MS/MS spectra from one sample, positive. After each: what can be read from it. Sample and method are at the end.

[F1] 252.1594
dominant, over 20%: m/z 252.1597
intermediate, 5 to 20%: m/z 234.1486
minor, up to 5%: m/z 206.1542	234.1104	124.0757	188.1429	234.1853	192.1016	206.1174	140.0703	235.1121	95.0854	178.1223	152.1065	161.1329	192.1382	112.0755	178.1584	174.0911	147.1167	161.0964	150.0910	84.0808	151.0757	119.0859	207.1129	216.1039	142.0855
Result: C14H22NO3+; most likely C14H21NO3 as [M+H]+. No structure assigned. Confidence 0.83. RT 3.0 min.
Assigned peaks: 252.1597 precursor; 234.1486 C14H20NO2+ loss of H2O; 206.1542 C13H20NO+ loss of CH2O2; 206.1174 C12H16NO2+ loss of C2H6O; 192.1382 C12H18NO+ loss of C2H4O2; 192.1016 C11H14NO2+ loss of C3H8O; 188.1429 C13H18N+ loss of CH2O2 + H2O; 178.1584 C12H20N+ loss of C2H2O3; 178.1223 C11H16NO+ loss of C3H6O2; 174.0911 C11H12NO+ loss of C3H10O2; 161.1329 C12H17+ loss of C2H5NO3; 161.0964 C11H13O+ loss of C3H9NO2; 152.1065 C9H14NO+ loss of C5H8O2; 151.0757 C9H11O2+ loss of C5H11NO; 150.0910 C9H12NO+ loss of C5H10O2; 147.1167 C11H15+ loss of C3H7NO3; 142.0855 C7H12NO2+ loss of C7H10O; 140.0703 C7H10NO2+ loss of C7H12O; 124.0757 C7H10NO+ loss of C7H12O2; 119.0859 C9H11+ loss of C5H11NO3; 112.0755 C6H10NO+ loss of C8H12O2; 95.0854 C7H11+ loss of C7H11NO3; 84.0808 C5H10N+ loss of C9H12O3

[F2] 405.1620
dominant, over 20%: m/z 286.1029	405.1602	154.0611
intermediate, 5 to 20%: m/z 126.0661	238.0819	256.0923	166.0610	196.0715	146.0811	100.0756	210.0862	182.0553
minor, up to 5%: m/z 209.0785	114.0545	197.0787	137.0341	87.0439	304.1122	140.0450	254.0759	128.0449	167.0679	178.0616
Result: Tentative formulas, best first: C15H25N4O9+ (score 0.67, explains 83%). If right, neutral C15H24N4O9, [M+H]+. Under C15H25N4O9+: assigned ions: 286.1029 C11H16N3O6+, 256.0923 C10H14N3O5+, 238.0819 C10H12N3O4+, 196.0715 C8H10N3O3+, 182.0553 C7H8N3O3+, 166.0610 C7H8N3O2+, 154.0611 C6H8N3O2+, 146.0811 C6H12NO3+, 137.0341 C6H5N2O2+, 126.0661 C5H8N3O+, 114.0545 C5H8NO2+, 100.0756 C5H10NO+. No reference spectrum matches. RT 3.0 min.

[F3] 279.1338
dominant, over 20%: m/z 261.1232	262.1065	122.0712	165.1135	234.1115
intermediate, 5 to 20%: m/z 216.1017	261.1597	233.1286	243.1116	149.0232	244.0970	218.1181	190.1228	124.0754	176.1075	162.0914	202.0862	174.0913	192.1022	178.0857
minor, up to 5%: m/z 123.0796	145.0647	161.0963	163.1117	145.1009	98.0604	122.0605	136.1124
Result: Mass differences fit NH3 to 262.1065, H2O to 261.1232, CH3NO to 234.1115, CH2O2 to 233.1286. Small ions: 124.0754 C7H10NO+, 122.0712 C6H8N3+. Formula: undetermined. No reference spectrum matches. RT 2.8 min.

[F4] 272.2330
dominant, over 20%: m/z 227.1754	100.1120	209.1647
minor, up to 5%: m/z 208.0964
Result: Mass differences fit C2H7N to 227.1754. Tentative formulas, best first: C14H30N3O2+ (score 0.68, explains 88%). If right, neutral C14H29N3O2, [M+H]+. Under C14H30N3O2+: fragment formulas: 227.1754 C12H23N2O2+, 209.1647 C12H21N2O+, 100.1120 C6H14N+. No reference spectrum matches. RT 3.0 min.

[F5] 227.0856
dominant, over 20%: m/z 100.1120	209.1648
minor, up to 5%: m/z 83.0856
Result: Small ions: 100.1120 C6H14N+. Tentative formulas, best first: C10H15N2O2S+ (score 0.10, explains 67%). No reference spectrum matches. RT 2.9 min.

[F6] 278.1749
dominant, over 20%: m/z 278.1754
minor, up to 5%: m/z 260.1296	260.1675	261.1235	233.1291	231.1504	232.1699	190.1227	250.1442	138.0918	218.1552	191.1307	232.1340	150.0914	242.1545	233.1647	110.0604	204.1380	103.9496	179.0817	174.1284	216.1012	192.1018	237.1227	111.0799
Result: C16H24NO3+; most likely C16H23NO3 as [M+H]+. No structure assigned. RT 3.2 min.

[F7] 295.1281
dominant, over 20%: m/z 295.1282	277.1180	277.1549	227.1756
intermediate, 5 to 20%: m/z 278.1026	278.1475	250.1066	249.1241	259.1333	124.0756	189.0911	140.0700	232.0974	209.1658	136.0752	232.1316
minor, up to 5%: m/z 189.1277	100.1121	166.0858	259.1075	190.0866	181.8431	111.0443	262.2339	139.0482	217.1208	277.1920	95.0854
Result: Best ion formula, uncertain: C14H19N2O5+. This scan alone may not settle the call. Confidence 0.82. RT 2.9 min.
Assigned peaks: 295.1282 precursor; 278.1026 C14H16NO5+ loss of NH3; 277.1180 C14H17N2O4+ loss of H2O; 259.1075 C14H15N2O3+ loss of 2 H2O; 250.1066 C13H16NO4+ loss of CH3NO; 249.1241 C13H17N2O3+ loss of CH2O2; 232.0974 C13H14NO3+ loss of CH5NO2; 190.0866 C11H12NO2+ loss of C3H7NO3; 189.1277 C13H17O+ loss of CH2N2O4; 189.0911 C12H13O2+ loss of C2H6N2O3; 166.0858 C9H12NO2+ loss of C5H7NO3; 140.0700 C7H10NO2+ loss of C7H9NO3; 136.0752 C8H10NO+ loss of C6H9NO4; 124.0756 C7H10NO+ loss of C7H9NO4; 111.0443 C6H7O2+ loss of C8H12N2O3; 100.1121 C6H14N+ loss of C8H5NO5; 95.0854 C7H11+

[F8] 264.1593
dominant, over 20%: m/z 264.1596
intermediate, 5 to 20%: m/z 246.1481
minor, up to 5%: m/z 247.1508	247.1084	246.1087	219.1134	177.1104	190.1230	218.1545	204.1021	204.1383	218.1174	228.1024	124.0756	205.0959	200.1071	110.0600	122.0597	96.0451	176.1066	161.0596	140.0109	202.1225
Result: C15H22NO3+; most likely C15H21NO3 as [M+H]+. No structure assigned. RT 2.7 min.

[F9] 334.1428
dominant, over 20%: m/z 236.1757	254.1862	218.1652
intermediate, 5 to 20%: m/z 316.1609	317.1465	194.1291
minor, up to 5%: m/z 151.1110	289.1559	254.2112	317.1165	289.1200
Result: Mass differences fit SO3 to 254.1862. Tentative formulas, best first: C13H24N3O5S+ (score 0.54, explains 57%). If right, neutral C13H23N3O5S, [M+H]+. Under C13H24N3O5S+: peaks explained: 254.1862 C13H24N3O2+, 236.1757 C13H22N3O+, 194.1291 C10H16N3O+, 151.1110 C10H15O+. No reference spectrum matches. RT 3.1 min.

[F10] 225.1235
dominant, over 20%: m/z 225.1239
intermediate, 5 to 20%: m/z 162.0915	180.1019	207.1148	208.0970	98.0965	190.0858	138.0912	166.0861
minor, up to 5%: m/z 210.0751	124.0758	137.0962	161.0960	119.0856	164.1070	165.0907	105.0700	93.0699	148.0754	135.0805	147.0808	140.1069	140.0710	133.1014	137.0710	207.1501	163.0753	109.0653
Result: C11H17N2O3+; most likely C11H16N2O3 as [M+H]+. No structure assigned. Confidence 0.83. RT 2.8 min.
Assigned peaks: 225.1239 precursor; 208.0970 C11H14NO3+ loss of NH3; 190.0858 C11H12NO2+ loss of H2O + NH3; 180.1019 C10H14NO2+ loss of CH3NO; 166.0861 C9H12NO2+ loss of C2H5NO; 165.0907 C10H13O2+ loss of CH4N2O; 164.1070 C10H14NO+ loss of CH3NO2; 163.0753 C10H11O2+ loss of CH6N2O; 162.0915 C10H12NO+ loss of CH5NO2; 148.0754 C9H10NO+ loss of C2H7NO2; 147.0808 C10H11O+ loss of CH6N2O2; 140.1069 C8H14NO+ loss of C3H3NO2; 140.0710 C7H10NO2+ loss of C4H7NO; 138.0912 C8H12NO+ loss of C3H5NO2; 137.0962 C9H13O+ loss of C2H4N2O2; 137.0710 C7H9N2O+ loss of C4H8O2; 135.0805 C9H11O+ loss of C2H6N2O2; 133.1014 C10H13+ loss of CH4N2O3; 124.0758 C7H10NO+ loss of C4H7NO2; 119.0856 C9H11+ loss of C2H6N2O3; 109.0653 C7H9O+ loss of C4H8N2O2; 105.0700 C8H9+ loss of C3H8N2O3; 98.0965 C6H12N+ loss of C5H5NO3; 93.0699 C7H9+ loss of C4H8N2O3

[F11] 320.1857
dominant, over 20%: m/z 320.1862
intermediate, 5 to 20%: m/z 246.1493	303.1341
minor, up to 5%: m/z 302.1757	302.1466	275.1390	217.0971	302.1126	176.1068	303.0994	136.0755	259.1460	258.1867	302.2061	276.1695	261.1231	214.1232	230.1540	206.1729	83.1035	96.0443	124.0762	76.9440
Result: The ion is C18H26NO4+. This scan alone may not settle the call. Confidence 0.97. RT 2.8 min.
Assigned peaks: 320.1862 precursor; 302.1757 C18H24NO3+ loss of H2O; 246.1493 C15H20NO2+ loss of C3H6O2; 230.1540 C15H20NO+ loss of C3H6O3; 214.1232 C14H16NO+ loss of C4H10O3; 176.1068 C11H14NO+ loss of C7H12O3; 136.0755 C8H10NO+ loss of C10H16O3; 124.0762 C7H10NO+ loss of C11H16O3; 96.0443 C5H6NO+

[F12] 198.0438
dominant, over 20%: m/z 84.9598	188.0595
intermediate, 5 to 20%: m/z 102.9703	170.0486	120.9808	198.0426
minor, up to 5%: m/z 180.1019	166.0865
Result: Likely calcium adduct ion: CaC7H12NO3+. Confidence 0.80. RT 2.6 min.

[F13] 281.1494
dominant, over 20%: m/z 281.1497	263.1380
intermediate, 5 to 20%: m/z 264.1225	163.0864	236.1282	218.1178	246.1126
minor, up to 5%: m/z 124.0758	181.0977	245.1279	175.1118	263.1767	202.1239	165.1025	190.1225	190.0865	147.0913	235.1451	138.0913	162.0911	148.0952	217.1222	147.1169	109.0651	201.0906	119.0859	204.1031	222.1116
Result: Best ion formula, uncertain: C14H21N2O4+. Confidence 0.89. RT 3.1 min.
Assigned peaks: 281.1497 precursor; 264.1225 C14H18NO4+ loss of NH3; 246.1126 C14H16NO3+ loss of H2O + NH3; 245.1279 C14H17N2O2+ loss of 2 H2O; 236.1282 C13H18NO3+ loss of CH3NO; 235.1451 C13H19N2O2+ loss of CH2O2; 222.1116 C12H16NO3+ loss of C2H5NO; 218.1178 C13H16NO2+ loss of CH5NO2; 201.0906 C13H13O2+ loss of CH8N2O2; 190.1225 C12H16NO+ loss of C2H5NO3; 190.0865 C11H12NO2+ loss of C3H9NO2; 181.0977 C9H13N2O2+ loss of C5H8O2; 175.1118 C12H15O+ loss of C2H6N2O3; 165.1025 C9H13N2O+ loss of C5H8O3; 163.0864 C9H11N2O+ loss of C5H10O3; 162.0911 C10H12NO+ loss of C4H9NO3; 147.1169 C11H15+ loss of C3H6N2O4; 147.0913 C9H11N2+ loss of C5H10O4; 138.0913 C8H12NO+ loss of C6H9NO3; 124.0758 C7H10NO+ loss of C7H11NO3; 119.0859 C9H11+ loss of C5H10N2O4; 109.0651 C7H9O+ loss of C7H12N2O3

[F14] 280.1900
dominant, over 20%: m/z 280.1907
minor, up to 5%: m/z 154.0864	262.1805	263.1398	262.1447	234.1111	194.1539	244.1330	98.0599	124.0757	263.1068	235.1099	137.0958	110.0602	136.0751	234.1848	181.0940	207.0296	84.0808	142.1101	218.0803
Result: Mass differences fit H2O to 262.1805, CH2O2 to 234.1848. Small ions: 154.0864 C8H12NO2+, 137.0958 C9H13O+, 124.0757 C7H10NO+, 110.0602 C6H8NO+, 98.0599 C5H8NO+, 84.0808 C5H10N+. Formula: undetermined. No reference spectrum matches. RT 2.9 min.

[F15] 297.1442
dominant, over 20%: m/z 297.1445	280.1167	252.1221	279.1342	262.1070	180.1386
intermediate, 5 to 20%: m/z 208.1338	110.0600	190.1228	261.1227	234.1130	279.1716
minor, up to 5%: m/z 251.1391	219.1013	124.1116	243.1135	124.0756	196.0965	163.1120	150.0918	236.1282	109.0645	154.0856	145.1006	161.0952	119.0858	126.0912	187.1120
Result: The ion is C14H21N2O5+. Confidence 1.00. RT 2.8 min.
Assigned peaks: 297.1445 precursor; 279.1342 C14H19N2O4+ loss of H2O; 262.1070 C14H16NO4+ loss of H2O + NH3; 261.1227 C14H17N2O3+ loss of 2 H2O; 251.1391 C13H19N2O3+ loss of CH2O2; 243.1135 C14H15N2O2+ loss of 3 H2O; 234.1130 C13H16NO3+ loss of CH5NO2; 219.1013 C13H15O3+ loss of CH6N2O2; 208.1338 C12H18NO2+ loss of C2H3NO3; 196.0965 C10H14NO3+ loss of C4H7NO2; 190.1228 C12H16NO+ loss of C2H5NO4; 180.1386 C11H18NO+ loss of C3H3NO4; 163.1120 C11H15O+ loss of C3H6N2O4; 124.1116 C8H14N+ loss of C6H7NO5; 124.0756 C7H10NO+ loss of C7H11NO4; 110.0600 C6H8NO+ loss of C8H13NO4

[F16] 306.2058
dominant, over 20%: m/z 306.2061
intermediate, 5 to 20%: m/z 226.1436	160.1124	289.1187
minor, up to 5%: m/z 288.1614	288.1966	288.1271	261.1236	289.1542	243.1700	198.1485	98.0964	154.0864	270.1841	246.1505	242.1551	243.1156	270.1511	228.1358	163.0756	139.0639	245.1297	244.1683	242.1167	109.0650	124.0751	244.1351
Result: Best ion formula, uncertain: C18H28NO3+. This scan alone may not settle the call. RT 3.0 min.

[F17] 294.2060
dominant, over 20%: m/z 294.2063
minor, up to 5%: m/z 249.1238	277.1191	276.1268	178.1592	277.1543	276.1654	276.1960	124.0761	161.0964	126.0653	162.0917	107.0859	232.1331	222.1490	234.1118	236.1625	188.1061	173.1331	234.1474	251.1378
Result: Best ion formula, uncertain: C17H28NO3+. This scan alone may not settle the call. RT 3.0 min.

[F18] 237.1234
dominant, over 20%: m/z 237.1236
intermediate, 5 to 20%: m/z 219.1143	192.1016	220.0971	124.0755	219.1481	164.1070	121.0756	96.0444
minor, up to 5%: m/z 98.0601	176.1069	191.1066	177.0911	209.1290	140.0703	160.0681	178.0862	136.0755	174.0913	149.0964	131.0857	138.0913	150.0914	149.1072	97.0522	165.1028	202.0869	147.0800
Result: The ion is C12H17N2O3+. Confidence 0.99. RT 3.2 min.
Assigned peaks: 237.1236 precursor; 220.0971 C12H14NO3+ loss of NH3; 209.1290 C11H17N2O2+ loss of CO; 202.0869 C12H12NO2+ loss of H2O + NH3; 192.1016 C11H14NO2+ loss of CH3NO; 178.0862 C10H12NO2+ loss of C2H5NO; 177.0911 C11H13O2+ loss of CH4N2O; 176.1069 C11H14NO+ loss of CH3NO2; 174.0913 C11H12NO+ loss of CH5NO2; 165.1028 C9H13N2O+ loss of C3H4O2; 164.1070 C10H14NO+ loss of C2H3NO2; 150.0914 C9H12NO+ loss of C3H5NO2; 149.1072 C9H13N2+ loss of C3H4O3; 149.0964 C10H13O+ loss of C2H4N2O2; 147.0800 C10H11O+ loss of C2H6N2O2; 140.0703 C7H10NO2+ loss of C5H7NO; 138.0913 C8H12NO+ loss of C4H5NO2; 136.0755 C8H10NO+ loss of C4H7NO2; 131.0857 C10H11+ loss of C2H6N2O3; 124.0755 C7H10NO+ loss of C5H7NO2; 121.0756 C7H9N2+ loss of C5H8O3; 98.0601 C5H8NO+ loss of C7H9NO2; 96.0444 C5H6NO+ loss of C7H11NO2

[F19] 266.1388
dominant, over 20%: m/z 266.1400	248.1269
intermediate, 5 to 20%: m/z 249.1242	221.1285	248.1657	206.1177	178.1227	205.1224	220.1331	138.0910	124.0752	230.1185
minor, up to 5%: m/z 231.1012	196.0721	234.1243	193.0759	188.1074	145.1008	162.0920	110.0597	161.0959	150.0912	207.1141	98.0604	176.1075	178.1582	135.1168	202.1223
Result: The ion is C14H20NO4+. RT 3.2 min.

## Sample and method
Source given for the study: environmental samples
Acquired on: Q Exactive
Study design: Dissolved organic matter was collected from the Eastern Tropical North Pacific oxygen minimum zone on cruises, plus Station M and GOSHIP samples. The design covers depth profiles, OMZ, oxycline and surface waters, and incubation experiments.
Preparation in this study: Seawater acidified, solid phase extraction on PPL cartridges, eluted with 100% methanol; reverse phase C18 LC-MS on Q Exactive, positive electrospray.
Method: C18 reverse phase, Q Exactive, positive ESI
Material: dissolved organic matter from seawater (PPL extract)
Extract: solid phase extraction (PPL), methanol
Project: Lab ETNP 2017 and 2018
